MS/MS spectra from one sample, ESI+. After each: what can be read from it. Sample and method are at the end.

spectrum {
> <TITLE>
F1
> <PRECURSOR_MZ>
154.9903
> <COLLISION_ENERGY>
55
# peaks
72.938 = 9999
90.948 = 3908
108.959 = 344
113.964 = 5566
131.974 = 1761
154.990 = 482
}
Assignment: Likely inorganic or metal-containing ion. Observed at 1044 s.

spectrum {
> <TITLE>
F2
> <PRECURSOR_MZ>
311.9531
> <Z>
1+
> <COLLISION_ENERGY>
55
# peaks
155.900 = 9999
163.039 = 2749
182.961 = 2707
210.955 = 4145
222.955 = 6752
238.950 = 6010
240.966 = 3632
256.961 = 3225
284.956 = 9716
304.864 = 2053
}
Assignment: Likely inorganic or metal-containing ion. Observed at 1047 s.

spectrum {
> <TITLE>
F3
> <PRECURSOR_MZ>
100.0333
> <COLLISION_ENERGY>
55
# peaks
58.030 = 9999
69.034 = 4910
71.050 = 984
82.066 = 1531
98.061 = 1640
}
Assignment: Formula: undetermined. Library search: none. The spectrum may be mixed. Observed at 1051 s.

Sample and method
Species: Bacteroides thetaiotaomicron
Mass spectrometer: Thermo Q-Exactive HF
Sample metadata: method: Fmoc-derivatization-LC-HRMS; time: 24 h; treatment: 13C-labelled inulin tracer; material: microbial cells; strain: ATCC 29148
Project: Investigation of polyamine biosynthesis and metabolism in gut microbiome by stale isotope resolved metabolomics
